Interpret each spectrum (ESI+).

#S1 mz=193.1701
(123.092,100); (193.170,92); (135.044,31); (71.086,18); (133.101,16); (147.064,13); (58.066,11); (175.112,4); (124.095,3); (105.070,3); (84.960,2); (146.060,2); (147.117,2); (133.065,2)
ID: Best ion formula, uncertain: C12H21N2+. Confidence 0.88. It comes off at 136 s.
Annotated peaks: m/z 58.066 C3H8N+ loss of C9H13N; m/z 71.086 C5H11+ loss of C7H10N2; m/z 123.092 C7H11N2+ loss of C5H10; m/z 133.101 C10H13+ loss of C2H8N2; m/z 193.170 precursor

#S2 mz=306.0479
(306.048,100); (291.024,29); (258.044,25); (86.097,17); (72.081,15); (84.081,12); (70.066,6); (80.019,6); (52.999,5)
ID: Precursor loses CH4S to 258.044. Low-mass fragments fit 86.097 C5H12N+, 84.081 C5H10N+, 72.081 C4H10N+. Commonly read as 86.097 (leucine or isoleucine immonium), 84.081 (lysine or pipecolate immonium), though other structures fit. No confident formula. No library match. It comes off at 137 s.

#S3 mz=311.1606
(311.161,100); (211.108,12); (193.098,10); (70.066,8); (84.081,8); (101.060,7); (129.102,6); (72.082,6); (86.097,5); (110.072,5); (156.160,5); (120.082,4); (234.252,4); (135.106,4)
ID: Best ion formula, uncertain: C15H23N2O5+. This ion alone may not settle the call. Confidence 0.56. It comes off at 137 s.
Annotated peaks: m/z 70.066 C4H8N+; m/z 72.082 C4H10N+; m/z 84.081 C5H10N+; m/z 86.097 C5H12N+; m/z 101.060 C5H9O2+; m/z 120.082 C8H10N+ loss of C7H13NO5; m/z 129.102 C6H13N2O+ loss of C9H10O4; m/z 193.098 C10H13N2O2+ loss of C5H10O3; m/z 211.108 C10H15N2O3+ loss of C5H8O2; m/z 311.161 precursor

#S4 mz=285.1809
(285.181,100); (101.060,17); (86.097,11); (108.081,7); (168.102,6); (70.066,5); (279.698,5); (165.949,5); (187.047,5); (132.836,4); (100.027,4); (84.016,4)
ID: Best ion formula, uncertain: C14H25N2O4+. This ion alone may not settle the call. Confidence 0.58. It comes off at 137 s.
Annotated peaks: m/z 70.066 C4H8N+; m/z 86.097 C5H12N+ loss of C9H13NO4; m/z 101.060 C5H9O2+ loss of C9H16N2O2; m/z 108.081 C7H10N+ loss of C7H15NO4; m/z 168.102 C9H14NO2+ loss of C5H11NO2; m/z 285.181 precursor

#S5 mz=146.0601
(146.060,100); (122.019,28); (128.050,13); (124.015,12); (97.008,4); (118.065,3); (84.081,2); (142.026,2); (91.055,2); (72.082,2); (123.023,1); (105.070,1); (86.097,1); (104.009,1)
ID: The ion is C9H8NO+. It comes off at 138 s.

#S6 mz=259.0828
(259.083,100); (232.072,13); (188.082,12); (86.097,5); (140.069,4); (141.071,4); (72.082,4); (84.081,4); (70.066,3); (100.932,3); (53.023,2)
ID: Ion C12H11N4O3+, likely [M+H]+ of C12H10N4O3; structure open. Class: Pteridines and derivatives. This scan alone may not settle the call. Confidence 0.91. It comes off at 139 s.
Ranked candidates for C12H10N4O3 [M+H]+: 8-methoxy-7-methyl-1H-benzo[g]pteridine-2,4-dione, COc1cc2nc3[nH]c(=O)[nH]c(=O)c3nc2cc1C: 9%; 11-hydroxylumichrome, Cc1cc2nc3[nH]c(=O)[nH]c(=O)c3nc2cc1CO: 6%; none of these: 85%
Annotated peaks: m/z 188.082 C10H10N3O+ loss of C2HNO2; m/z 232.072 C11H10N3O3+ loss of HCN; m/z 259.083 precursor

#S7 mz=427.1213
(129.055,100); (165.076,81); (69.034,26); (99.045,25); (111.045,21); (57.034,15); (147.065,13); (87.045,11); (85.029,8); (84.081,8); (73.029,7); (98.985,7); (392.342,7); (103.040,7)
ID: Formula candidates: C17H24NaO11+ (score 0.57, explains 72%); C12H28O14P+ (score 0.31, explains 76%). The first would be C17H24O11 as [M+Na]+. If C17H24NaO11+: fragment formulas: 165.076 C6H13O5+, 147.065 C6H11O4+, 129.055 C6H9O3+, 111.045 C6H7O2+, 103.040 C4H7O3+, 99.045 C5H7O2+, 87.045 C4H7O2+, 85.029 C4H5O2+, 73.029 C3H5O2+, 69.034 C4H5O+, 57.034 C3H5O+. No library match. It comes off at 140 s.

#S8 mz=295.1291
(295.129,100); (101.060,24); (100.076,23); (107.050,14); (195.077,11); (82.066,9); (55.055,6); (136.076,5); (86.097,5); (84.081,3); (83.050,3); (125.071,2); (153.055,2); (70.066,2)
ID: Best ion formula, uncertain: C14H19N2O5+. Confidence 0.69. It comes off at 140 s.
Annotated peaks: m/z 55.055 C4H7+; m/z 70.066 C4H8N+; m/z 82.066 C5H8N+; m/z 83.050 C5H7O+; m/z 84.081 C5H10N+; m/z 86.097 C5H12N+; m/z 100.076 C5H10NO+ loss of C9H9NO4; m/z 101.060 C5H9O2+ loss of C9H10N2O3; m/z 107.050 C7H7O+ loss of C7H12N2O4; m/z 125.071 C6H9N2O+ loss of C8H10O4; m/z 136.076 C8H10NO+ loss of C6H9NO4; m/z 153.055 C8H9O3+ loss of C6H10N2O2; m/z 195.077 C9H11N2O3+ loss of C5H8O2; m/z 295.129 precursor

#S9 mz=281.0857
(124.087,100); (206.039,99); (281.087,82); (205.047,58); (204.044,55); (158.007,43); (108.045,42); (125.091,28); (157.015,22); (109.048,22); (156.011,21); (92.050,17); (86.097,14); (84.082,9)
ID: Low-mass fragments fit 124.087 C6H10N3+. No confident formula. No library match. It comes off at 141 s.

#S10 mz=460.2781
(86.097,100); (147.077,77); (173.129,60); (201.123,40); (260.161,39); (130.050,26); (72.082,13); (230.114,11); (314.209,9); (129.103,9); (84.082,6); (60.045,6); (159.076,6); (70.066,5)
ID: Ion C20H38N5O7+, likely [M+H]+ of C20H37N5O7; structure open. Confidence 0.83. It comes off at 143 s.
Annotated peaks: m/z 60.045 C2H6NO+; m/z 70.066 C4H8N+; m/z 72.082 C4H10N+; m/z 84.082 C5H10N+; m/z 86.097 C5H12N+; m/z 129.103 C6H13N2O+; m/z 130.050 C5H8NO3+; m/z 147.077 C5H11N2O3+; m/z 159.076 C6H11N2O3+; m/z 173.129 C8H17N2O2+; m/z 201.123 C9H17N2O3+; m/z 230.114 C9H16N3O4+; m/z 260.161 C11H22N3O4+; m/z 314.209 C15H28N3O4+ loss of C5H10N2O3

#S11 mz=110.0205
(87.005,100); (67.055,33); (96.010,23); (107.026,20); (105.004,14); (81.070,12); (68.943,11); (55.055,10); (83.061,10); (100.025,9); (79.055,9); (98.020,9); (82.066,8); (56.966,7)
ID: Likely magnesium adduct ion: MgC2H4N3O+. This scan alone may not settle the call. Confidence 0.89. It comes off at 146 s.

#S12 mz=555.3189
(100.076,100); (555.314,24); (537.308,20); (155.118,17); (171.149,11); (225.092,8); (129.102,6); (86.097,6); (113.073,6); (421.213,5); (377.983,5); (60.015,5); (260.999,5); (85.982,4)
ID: Low-mass fragments fit 155.118 C8H15N2O+, 100.076 C5H10NO+, 86.097 C5H12N+. No confident formula. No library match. It comes off at 148 s.

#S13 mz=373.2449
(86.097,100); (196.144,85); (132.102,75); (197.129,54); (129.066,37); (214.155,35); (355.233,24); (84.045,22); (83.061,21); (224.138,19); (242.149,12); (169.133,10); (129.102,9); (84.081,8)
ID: [M+H]+ of C17H32N4O5; a weak lead is Gln-Leu-Ile, CCC(C)C(NC(=O)C(CC(C)C)NC(=O)C(N)CCC(N)=O)C(=O)O or something close to it. Confidence 0.52. It comes off at 151 s.
Ranked candidates for C17H32N4O5 [M+H]+: Gln-Ile-Leu, CCC(C)C(NC(=O)C(N)CCC(N)=O)C(=O)NC(CC(C)C)C(=O)O: 8%; Gln-Leu-Ile, CCC(C)C(NC(=O)C(CC(C)C)NC(=O)C(N)CCC(N)=O)C(=O)O: 5%; Gln-Leu-Leu, CC(C)CC(NC(=O)C(CC(C)C)NC(=O)C(N)CCC(N)=O)C(=O)O: 5%; none of these: 82%
Annotated peaks: m/z 83.061 C4H7N2+; m/z 84.045 C4H6NO+; m/z 84.081 C5H10N+; m/z 86.097 C5H12N+; m/z 129.066 C5H9N2O2+; m/z 129.102 C6H13N2O+; m/z 132.102 C6H14NO2+; m/z 169.133 C9H17N2O+; m/z 196.144 C10H18N3O+ loss of C7H15NO4; m/z 197.129 C10H17N2O2+ loss of C7H16N2O3; m/z 214.155 C10H20N3O2+ loss of C7H13NO3

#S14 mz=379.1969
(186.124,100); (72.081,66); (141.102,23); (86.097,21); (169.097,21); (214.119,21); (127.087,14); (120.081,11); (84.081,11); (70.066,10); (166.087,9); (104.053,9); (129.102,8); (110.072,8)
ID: [M+H]+ of C18H26N4O5; a weak lead is Asn-Val-Phe, CC(C)C(NC(=O)C(N)CC(N)=O)C(=O)NC(Cc1ccccc1)C(=O)O or something close to it. Class: Polypeptides. Confidence 0.68. It comes off at 151 s.
Ranked candidates for C18H26N4O5 [M+H]+: Asn-Val-Phe, CC(C)C(NC(=O)C(N)CC(N)=O)C(=O)NC(Cc1ccccc1)C(=O)O: 68%; none of these: 32%
Annotated peaks: m/z 70.066 C4H8N+; m/z 72.081 C4H10N+; m/z 84.081 C5H10N+; m/z 86.097 C5H12N+; m/z 110.072 C5H8N3+; m/z 120.081 C8H10N+; m/z 127.087 C6H11N2O+; m/z 129.102 C6H13N2O+; m/z 141.102 C7H13N2O+; m/z 166.087 C9H12NO2+; m/z 169.097 C8H13N2O2+; m/z 186.124 C8H16N3O2+ loss of C10H11NO3; m/z 214.119 C9H16N3O3+ loss of C9H11NO2

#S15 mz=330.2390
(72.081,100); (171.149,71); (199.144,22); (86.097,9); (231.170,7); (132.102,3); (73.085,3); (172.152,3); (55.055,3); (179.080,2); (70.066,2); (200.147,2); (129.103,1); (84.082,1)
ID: Ion C16H32N3O4+, likely [M+H]+ of C16H31N3O4; structure open. Confidence 0.99. It comes off at 153 s.
Ranked candidates for C16H31N3O4 [M+H]+: Val-Val-Leu, CC(C)CC(NC(=O)C(NC(=O)C(N)C(C)C)C(C)C)C(=O)O: 29%; Val-Val-Ile, CCC(C)C(NC(=O)C(NC(=O)C(N)C(C)C)C(C)C)C(=O)O: 18%; none of these: 53%
Annotated peaks: m/z 72.081 C4H10N+; m/z 86.097 C5H12N+; m/z 171.149 C9H19N2O+ loss of C7H13NO3; m/z 199.144 C10H19N2O2+ loss of C6H13NO2; m/z 231.170 C11H23N2O3+ loss of C5H9NO

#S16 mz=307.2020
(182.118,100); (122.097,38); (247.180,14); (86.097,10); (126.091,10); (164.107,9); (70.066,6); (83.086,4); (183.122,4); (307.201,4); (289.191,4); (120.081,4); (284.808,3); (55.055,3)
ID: Best ion formula, uncertain: C17H27N2O3+. Confidence 0.51. It comes off at 153 s.
Annotated peaks: m/z 70.066 C4H8N+; m/z 83.086 C6H11+; m/z 86.097 C5H12N+; m/z 122.097 C8H12N+ loss of C9H15NO3; m/z 126.091 C7H12NO+ loss of C10H15NO2; m/z 164.107 C10H14NO+ loss of C7H13NO2; m/z 182.118 C10H16NO2+ loss of C7H11NO; m/z 247.180 C15H23N2O+ loss of C2H4O2; m/z 307.201 precursor

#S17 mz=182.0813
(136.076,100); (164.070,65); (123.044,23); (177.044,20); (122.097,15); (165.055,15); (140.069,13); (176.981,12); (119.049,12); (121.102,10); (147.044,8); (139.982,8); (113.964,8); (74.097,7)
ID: Ion C9H12NO3+, likely [M+H]+ of C9H11NO3; structure open. Confidence 0.88. It comes off at 154 s.
Annotated peaks: m/z 119.049 C8H7O+ loss of CH5NO2; m/z 123.044 C7H7O2+ loss of C2H5NO; m/z 136.076 C8H10NO+ loss of CH2O2; m/z 147.044 C9H7O2+ loss of H2O + NH3; m/z 164.070 C9H10NO2+ loss of H2O; m/z 165.055 C9H9O3+ loss of NH3

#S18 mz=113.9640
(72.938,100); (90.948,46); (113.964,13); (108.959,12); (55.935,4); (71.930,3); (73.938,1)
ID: Likely iron adduct ion: FeC2H4NO+. Confidence 0.97. It comes off at 154 s.

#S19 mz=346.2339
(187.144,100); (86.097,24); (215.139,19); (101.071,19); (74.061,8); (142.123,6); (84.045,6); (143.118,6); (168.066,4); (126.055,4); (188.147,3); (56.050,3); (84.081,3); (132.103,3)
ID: [M+H]+ of C16H31N3O5; a weak lead is Thr-Ile-Leu, CCC(C)C(NC(=O)C(N)C(C)O)C(=O)NC(CC(C)C)C(=O)O or something close to it. Class: Polypeptides. Confidence 0.51. It comes off at 154 s.
Ranked candidates for C16H31N3O5 [M+H]+: Thr-Ile-Leu, CCC(C)C(NC(=O)C(N)C(C)O)C(=O)NC(CC(C)C)C(=O)O: 9%; Thr-Ile-Ile, CCC(C)C(NC(=O)C(NC(=O)C(N)C(C)O)C(C)CC)C(=O)O: 5%; Thr-Leu-Leu, CC(C)CC(NC(=O)C(CC(C)C)NC(=O)C(N)C(C)O)C(=O)O: 5%; Thr-Leu-Ile, CCC(C)C(NC(=O)C(CC(C)C)NC(=O)C(N)C(C)O)C(=O)O: 4%; none of these: 77%
Annotated peaks: m/z 74.061 C3H8NO+; m/z 84.045 C4H6NO+; m/z 86.097 C5H12N+; m/z 101.071 C4H9N2O+; m/z 126.055 C6H8NO2+; m/z 142.123 C8H16NO+; m/z 143.118 C7H15N2O+; m/z 168.066 C8H10NO3+ loss of C8H22N2O2; m/z 187.144 C9H19N2O2+ loss of C7H13NO3; m/z 215.139 C10H19N2O3+ loss of C6H13NO2

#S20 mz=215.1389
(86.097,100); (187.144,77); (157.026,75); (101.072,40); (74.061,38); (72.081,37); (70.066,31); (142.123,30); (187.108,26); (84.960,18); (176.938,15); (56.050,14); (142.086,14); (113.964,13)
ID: Ion C10H19N2O3+, likely [M+H]+ of C10H18N2O3; structure open. Confidence 0.74. It comes off at 154 s.
Ranked candidates: Thr-Ile, CCC(C)C(NC(=O)C(N)C(C)O)C(=O)O as [M+H-H2O]+: 13%; CC(C)CC1NC(=O)C(C(C)O)NC1=O as [M+H]+: 9%; 3-butan-2-yl-6-(1-hydroxyethyl)piperazine-2,5-dione, CCC(C)C1NC(=O)C(C(C)O)NC1=O as [M+H]+ (in silico): 7%; none of these: 71%
Annotated peaks: m/z 56.050 C3H6N+ loss of C7H13NO3; m/z 70.066 C4H8N+ loss of C6H11NO3; m/z 72.081 C4H10N+ loss of C6H9NO3; m/z 74.061 C3H8NO+ loss of C7H11NO2; m/z 86.097 C5H12N+ loss of C5H7NO3; m/z 101.072 C4H9N2O+ loss of C6H10O2; m/z 142.086 C7H12NO2+ loss of C3H7NO; m/z 142.123 C8H16NO+ loss of C2H3NO2; m/z 187.108 C8H15N2O3+ loss of C2H4; m/z 187.144 C9H19N2O2+ loss of CO

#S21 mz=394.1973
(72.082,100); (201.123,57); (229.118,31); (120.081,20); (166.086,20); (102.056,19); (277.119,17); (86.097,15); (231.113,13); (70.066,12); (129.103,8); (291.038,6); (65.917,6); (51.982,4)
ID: [M+H]+ of C19H27N3O6; a weak lead is Val-Glu-Phe, CC(C)C(N)C(=O)NC(CCC(=O)O)C(=O)NC(Cc1ccccc1)C(=O)O or something close to it. Class: Carboxylic acids and derivatives. Confidence 0.70. It comes off at 155 s.
Ranked candidates for C19H27N3O6 [M+H]+: Val-Glu-Phe, CC(C)C(N)C(=O)NC(CCC(=O)O)C(=O)NC(Cc1ccccc1)C(=O)O: 70%; none of these: 30%
Annotated peaks: m/z 70.066 C4H8N+; m/z 72.082 C4H10N+; m/z 86.097 C5H12N+; m/z 102.056 C4H8NO2+; m/z 120.081 C8H10N+; m/z 129.103 C6H13N2O+; m/z 166.086 C9H12NO2+; m/z 201.123 C9H17N2O3+ loss of C10H11NO3; m/z 229.118 C10H17N2O4+ loss of C9H11NO2; m/z 231.113 C13H15N2O2+ loss of C6H13NO4; m/z 277.119 C14H17N2O4+ loss of C5H11NO2

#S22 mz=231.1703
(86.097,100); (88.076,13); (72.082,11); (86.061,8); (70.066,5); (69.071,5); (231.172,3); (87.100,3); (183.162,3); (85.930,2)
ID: [M+H]+ of C11H22N2O3; a weak lead is H-Ile-Val-OH, CCC(C)C(N)C(=O)NC(C(=O)O)C(C)C or something close to it. Class: Carboxylic acids and derivatives. Confidence 0.51. It comes off at 155 s.
Ranked candidates for C11H22N2O3 [M+H]+: H-Ile-Val-OH, CCC(C)C(N)C(=O)NC(C(=O)O)C(C)C: 51%; Leucylvaline, CC(C)CC(N)C(=O)NC(C(=O)O)C(C)C: 6%; none of these: 43%
Annotated peaks: m/z 69.071 C5H9+ loss of C6H14N2O3; m/z 70.066 C4H8N+ loss of C7H15NO3; m/z 72.082 C4H10N+ loss of C7H13NO3; m/z 86.061 C4H8NO+ loss of C7H15NO2; m/z 86.097 C5H12N+ loss of C6H11NO3; m/z 88.076 C4H10NO+ loss of C7H13NO2; m/z 231.172 precursor

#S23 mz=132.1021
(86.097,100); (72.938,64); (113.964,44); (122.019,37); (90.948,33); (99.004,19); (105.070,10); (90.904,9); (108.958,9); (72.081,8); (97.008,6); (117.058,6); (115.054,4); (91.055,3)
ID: [M+H]+ of C6H13NO2; a weak lead is Leucine, CC(C)CC(N)C(=O)O or something close to it. It comes off at 156 s.

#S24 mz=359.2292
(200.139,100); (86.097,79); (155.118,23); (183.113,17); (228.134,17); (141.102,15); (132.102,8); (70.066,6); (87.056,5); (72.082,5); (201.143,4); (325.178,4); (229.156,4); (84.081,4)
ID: [M+H]+ of C16H30N4O5; a weak lead is Asn-Leu-Ile, CCC(C)C(NC(=O)C(CC(C)C)NC(=O)C(N)CC(N)=O)C(=O)O or something close to it. Class: Polypeptides. Confidence 0.52. It comes off at 156 s.
Annotated peaks: m/z 70.066 C4H8N+; m/z 72.082 C4H10N+; m/z 86.097 C5H12N+; m/z 87.056 C3H7N2O+; m/z 132.102 C6H14NO2+; m/z 141.102 C7H13N2O+; m/z 155.118 C8H15N2O+; m/z 183.113 C9H15N2O2+ loss of C7H16N2O3; m/z 200.139 C9H18N3O2+ loss of C7H13NO3; m/z 229.156 C11H21N2O3+ loss of C5H10N2O2

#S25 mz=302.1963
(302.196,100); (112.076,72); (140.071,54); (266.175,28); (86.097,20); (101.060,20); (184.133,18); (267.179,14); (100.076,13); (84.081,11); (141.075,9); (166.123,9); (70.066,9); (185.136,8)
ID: Ion C15H28NO5+, likely [M+H]+ of C15H27NO5; structure open. Confidence 0.89. It comes off at 157 s.
Annotated peaks: m/z 70.066 C4H8N+; m/z 84.081 C5H10N+; m/z 86.097 C5H12N+; m/z 100.076 C5H10NO+; m/z 101.060 C5H9O2+; m/z 112.076 C6H10NO+ loss of C9H18O4; m/z 140.071 C7H10NO2+ loss of C8H18O3; m/z 166.123 C10H16NO+ loss of C5H12O4; m/z 184.133 C10H18NO2+ loss of C5H10O3; m/z 266.175 C15H24NO3+ loss of 2 H2O; m/z 302.196 precursor

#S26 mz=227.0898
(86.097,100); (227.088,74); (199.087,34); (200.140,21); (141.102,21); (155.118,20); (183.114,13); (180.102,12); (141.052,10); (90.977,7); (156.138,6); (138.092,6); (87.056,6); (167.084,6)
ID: Low-mass fragments fit 87.056 C3H7N2O+. No confident formula. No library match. It comes off at 157 s.

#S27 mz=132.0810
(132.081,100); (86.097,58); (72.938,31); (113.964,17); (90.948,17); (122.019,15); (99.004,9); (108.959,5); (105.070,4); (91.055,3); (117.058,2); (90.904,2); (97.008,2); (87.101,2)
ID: Best ion formula, uncertain: C9H10N+. Much of the strong signal is not assigned to this ion. It comes off at 157 s.

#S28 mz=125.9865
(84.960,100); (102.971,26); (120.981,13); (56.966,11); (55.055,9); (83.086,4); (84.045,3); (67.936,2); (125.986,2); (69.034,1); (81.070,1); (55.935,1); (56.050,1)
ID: Likely calcium adduct ion: CaC3H4NO2+. Confidence 0.65. It comes off at 159 s.

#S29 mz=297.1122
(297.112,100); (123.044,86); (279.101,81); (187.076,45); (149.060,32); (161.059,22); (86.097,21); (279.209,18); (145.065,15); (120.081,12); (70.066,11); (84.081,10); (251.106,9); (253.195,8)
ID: Low-mass fragments fit 123.044 C7H7O2+, 120.081 C8H10N+, 86.097 C5H12N+, 84.081 C5H10N+, 70.066 C4H8N+. Commonly read as 86.097 (leucine or isoleucine immonium), though other structures fit. No confident formula. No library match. It comes off at 159 s.

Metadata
Species: Rattus norvegicus
Acquired on: Q Exactive
Study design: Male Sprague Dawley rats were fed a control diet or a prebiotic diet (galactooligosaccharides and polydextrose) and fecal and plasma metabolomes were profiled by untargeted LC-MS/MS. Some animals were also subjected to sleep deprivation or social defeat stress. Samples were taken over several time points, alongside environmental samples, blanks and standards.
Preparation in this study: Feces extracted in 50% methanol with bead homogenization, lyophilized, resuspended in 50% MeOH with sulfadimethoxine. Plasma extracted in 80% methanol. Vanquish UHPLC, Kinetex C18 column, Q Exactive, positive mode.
Latitude and longitude as deposited: 42.06 N, 87.67 W
Sleep: ad libitum
Time: time point 3
Strain: Sprague Dawley
Material: feces
Extract: methanol-water methanol-water (1:1)
Treatment: prebiotic diet (GOS and polydextrose)
Method: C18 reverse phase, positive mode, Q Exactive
Dataset: ONR Primary - Stool and Plasma
Tags: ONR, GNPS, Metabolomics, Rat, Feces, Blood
